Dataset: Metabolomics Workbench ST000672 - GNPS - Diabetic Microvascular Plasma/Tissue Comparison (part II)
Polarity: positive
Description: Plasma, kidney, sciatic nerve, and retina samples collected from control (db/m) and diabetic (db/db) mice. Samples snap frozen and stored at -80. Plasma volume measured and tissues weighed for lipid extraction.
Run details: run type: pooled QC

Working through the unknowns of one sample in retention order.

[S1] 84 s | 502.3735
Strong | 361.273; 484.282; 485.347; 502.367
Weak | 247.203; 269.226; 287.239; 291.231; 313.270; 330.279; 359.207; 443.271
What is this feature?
Tentative composition C27H52NO7+. A better scan would help confirm this.

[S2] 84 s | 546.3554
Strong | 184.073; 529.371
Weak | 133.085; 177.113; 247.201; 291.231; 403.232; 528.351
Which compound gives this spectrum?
Ion C28H53NO7P+, likely [M+H]+ of C28H52NO7P; structure open.
Annotated peaks: 184.073 = C5H15NO4P+; 291.231 = C19H31O2+

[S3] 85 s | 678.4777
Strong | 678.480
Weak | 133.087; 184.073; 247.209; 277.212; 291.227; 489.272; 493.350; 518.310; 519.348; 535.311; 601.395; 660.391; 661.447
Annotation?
Low-mass fragments fit 133.087 C6H13O3+. Commonly read as 133.087 (polyethylene glycol unit), though other structures fit.

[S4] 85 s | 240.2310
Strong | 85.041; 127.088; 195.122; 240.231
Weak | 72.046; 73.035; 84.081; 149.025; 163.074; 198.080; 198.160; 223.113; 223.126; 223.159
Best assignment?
Low-mass fragments fit 84.081 C5H10N+. Commonly read as 84.081 (lysine or pipecolate immonium), though other structures fit.

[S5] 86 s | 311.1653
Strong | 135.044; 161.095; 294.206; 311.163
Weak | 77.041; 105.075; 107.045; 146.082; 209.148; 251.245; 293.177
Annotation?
Tentatively Avobenzone, COc1ccc(C(=O)CC(=O)c2ccc(C(C)(C)C)cc2)cc1 (C20H22O3, [M+H]+).
Candidates for C20H22O3 [M+H]+, with the chance of each: Avobenzone, COc1ccc(C(=O)CC(=O)c2ccc(C(C)(C)C)cc2)cc1 (0.64); none of these (0.36)
Annotated peaks: 135.044 = C8H7O2+; 161.095 = C11H13O+; 311.163 = C20H23O3+ (precursor)

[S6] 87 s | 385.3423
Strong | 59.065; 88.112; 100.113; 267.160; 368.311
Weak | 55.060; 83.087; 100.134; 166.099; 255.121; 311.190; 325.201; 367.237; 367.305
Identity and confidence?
Tentative composition C22H45N2O3+.

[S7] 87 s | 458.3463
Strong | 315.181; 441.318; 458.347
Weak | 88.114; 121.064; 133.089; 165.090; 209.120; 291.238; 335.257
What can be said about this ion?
Tentative composition C25H48NO6+. Another ion of the same compound would help confirm this.

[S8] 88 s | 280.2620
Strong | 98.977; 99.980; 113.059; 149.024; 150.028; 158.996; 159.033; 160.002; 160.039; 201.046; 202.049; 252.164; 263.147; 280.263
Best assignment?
Tentative composition C18H34NO+. A better scan would help confirm this. Some main peaks are unassigned, so the spectrum may be mixed.

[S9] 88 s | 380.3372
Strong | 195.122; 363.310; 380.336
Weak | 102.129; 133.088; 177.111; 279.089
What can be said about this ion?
Not annotated.

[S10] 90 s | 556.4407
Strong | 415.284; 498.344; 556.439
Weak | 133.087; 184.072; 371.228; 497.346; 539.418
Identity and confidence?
Tentative composition C28H62NO9+.

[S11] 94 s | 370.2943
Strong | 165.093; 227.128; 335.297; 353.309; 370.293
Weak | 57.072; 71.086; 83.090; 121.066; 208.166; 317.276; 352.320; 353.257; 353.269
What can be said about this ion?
Ion formula C21H40NO4+; adduct and structure open. A better scan would help confirm this.

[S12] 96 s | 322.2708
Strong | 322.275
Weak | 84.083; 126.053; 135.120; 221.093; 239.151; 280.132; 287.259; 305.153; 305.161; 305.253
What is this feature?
Tentative composition C20H36NO2+. A better scan would help confirm this.

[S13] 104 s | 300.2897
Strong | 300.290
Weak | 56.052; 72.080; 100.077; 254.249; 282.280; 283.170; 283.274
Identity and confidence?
Likely the lipid SPB 18:1;O2 (C18H37NO2, [M+H]+).
Annotated peaks: 72.080 = C4H10N+; 100.077 = C5H10NO+; 254.249 = C16H32NO+; 282.280 = C18H36NO+; 300.290 = C18H38NO2+ (precursor)

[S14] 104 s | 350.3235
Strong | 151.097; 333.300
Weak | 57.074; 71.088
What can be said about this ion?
Ion C19H44NO4+, likely [M+NH4]+ of C19H40O4; structure open.
Candidates for C19H40O4 [M+NH4]+, with the chance of each: 2-[2-(2-tridecoxyethoxy)ethoxy]ethanol, CCCCCCCCCCCCCOCCOCCOCCO (0.17); 2-[2-[2-(11-methyldodecoxy)ethoxy]ethoxy]ethanol, CC(C)CCCCCCCCCCOCCOCCOCCO (0.05); none of these (0.78)
Annotated peaks: 151.097 = C6H15O4+; 333.300 = C19H41O4+

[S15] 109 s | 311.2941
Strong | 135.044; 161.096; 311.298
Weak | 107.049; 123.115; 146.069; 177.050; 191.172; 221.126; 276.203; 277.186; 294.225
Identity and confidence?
Ion formula C20H39O2+; adduct and structure open. A better scan would help confirm this.

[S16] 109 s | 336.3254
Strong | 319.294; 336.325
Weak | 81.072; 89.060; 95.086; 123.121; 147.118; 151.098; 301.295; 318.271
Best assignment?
Tentative composition C22H42NO+.

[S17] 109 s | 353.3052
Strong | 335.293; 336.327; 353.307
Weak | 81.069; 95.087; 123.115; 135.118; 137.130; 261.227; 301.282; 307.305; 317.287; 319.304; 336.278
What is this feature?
Low-mass fragments fit 135.118 C10H15+, 95.087 C7H11+.

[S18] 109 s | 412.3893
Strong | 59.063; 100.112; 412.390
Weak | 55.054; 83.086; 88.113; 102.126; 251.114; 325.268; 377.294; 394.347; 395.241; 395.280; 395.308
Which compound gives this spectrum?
Low-mass fragments fit 100.112 C6H14N+, 88.113 C5H14N+, 83.086 C6H11+, 55.054 C4H7+.

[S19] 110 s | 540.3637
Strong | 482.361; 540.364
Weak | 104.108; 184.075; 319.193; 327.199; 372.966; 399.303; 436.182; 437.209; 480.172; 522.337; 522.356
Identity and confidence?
Tentative composition C26H55NO8P+.
Annotated peaks: 104.108 = C5H14NO+; 184.075 = C12H10NO+; 399.303 = C23H44O3P+; 482.361 = C24H53NO6P+; 522.356 = C26H53NO7P+; 540.364 = C26H55NO8P+ (precursor)

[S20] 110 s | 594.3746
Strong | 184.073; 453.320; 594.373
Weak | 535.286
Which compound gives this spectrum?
A weak lead: PC 21:1;O, C29H56NO9P, [M+H]+.
Annotated peaks: 184.073 = C5H15NO4P+; 453.320 = C26H45O6+; 594.373 = C29H57NO9P+ (precursor)

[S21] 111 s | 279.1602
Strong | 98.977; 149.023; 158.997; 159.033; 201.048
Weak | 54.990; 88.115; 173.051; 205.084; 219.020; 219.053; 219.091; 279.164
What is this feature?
Reads as calcium adduct ion (CaC10H27N2O4+).

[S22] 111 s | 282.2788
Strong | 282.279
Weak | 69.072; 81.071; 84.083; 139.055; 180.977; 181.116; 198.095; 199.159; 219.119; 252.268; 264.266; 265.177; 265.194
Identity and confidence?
Ion C18H36NO+, likely [M+H]+ of C18H35NO; structure open.

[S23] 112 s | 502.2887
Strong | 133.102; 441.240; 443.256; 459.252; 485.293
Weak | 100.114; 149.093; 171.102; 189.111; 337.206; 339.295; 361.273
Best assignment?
A weak lead: LPE 18:1, C23H46NO7P, [M+Na]+.
Annotated peaks: 133.102 = C10H13+; 149.093 = C8H14NaO+; 171.102 = C9H15O3+; 361.273 = C21H38NaO3+; 441.240 = C21H39NaO6P+; 459.252 = C21H41NaO7P+

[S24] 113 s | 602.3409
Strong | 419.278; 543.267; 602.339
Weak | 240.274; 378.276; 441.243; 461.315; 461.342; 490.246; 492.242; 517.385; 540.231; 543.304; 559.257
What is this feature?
A weak lead: PC 20:1;O, C28H54NO9P, [M+Na]+.
Annotated peaks: 378.276 = C19H41NO4P+; 461.315 = C26H47NaO3P+; 461.342 = C25H50O5P+; 543.267 = C25H45NaO9P+; 543.304 = C26H49NaO8P+; 602.339 = C28H54NNaO9P+ (precursor)

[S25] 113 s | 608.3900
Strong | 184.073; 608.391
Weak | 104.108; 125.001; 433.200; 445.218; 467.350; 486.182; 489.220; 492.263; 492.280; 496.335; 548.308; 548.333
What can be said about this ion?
Tentative composition C30H59NO9P+.
Annotated peaks: 125.001 = C2H6O4P+; 184.073 = C5H15NO4P+; 467.350 = C24H52O6P+; 548.308 = C27H49O9P+•; 548.333 = C27H51NO8P+; 608.391 = C30H59NO9P+ (precursor)

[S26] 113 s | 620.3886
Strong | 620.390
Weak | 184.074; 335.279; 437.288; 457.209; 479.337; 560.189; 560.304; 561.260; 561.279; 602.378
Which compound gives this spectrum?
Tentative composition C31H59NO9P+.
Annotated peaks: 184.074 = C5H15NO4P+; 335.279 = C18H39O5+; 437.288 = C25H41O6+; 479.337 = C28H47O6+; 602.378 = C31H57NO8P+; 620.390 = C31H59NO9P+ (precursor)

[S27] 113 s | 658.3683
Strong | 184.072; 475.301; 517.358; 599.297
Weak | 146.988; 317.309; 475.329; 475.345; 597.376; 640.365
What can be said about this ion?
Tentative composition C31H58NNaO10P+.
Annotated peaks: 475.345 = C29H47O5+; 599.297 = C28H49NaO10P+

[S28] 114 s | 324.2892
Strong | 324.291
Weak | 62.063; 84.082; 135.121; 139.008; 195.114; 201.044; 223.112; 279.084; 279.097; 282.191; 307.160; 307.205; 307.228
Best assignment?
Ion formula C20H38NO2+; adduct and structure open.

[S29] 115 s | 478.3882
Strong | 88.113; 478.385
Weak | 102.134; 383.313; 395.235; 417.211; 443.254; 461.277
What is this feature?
Low-mass fragments fit 88.113 C5H14N+. Candidate ion formulas, none certain: C29H52NO4+ (38% of fragment height).
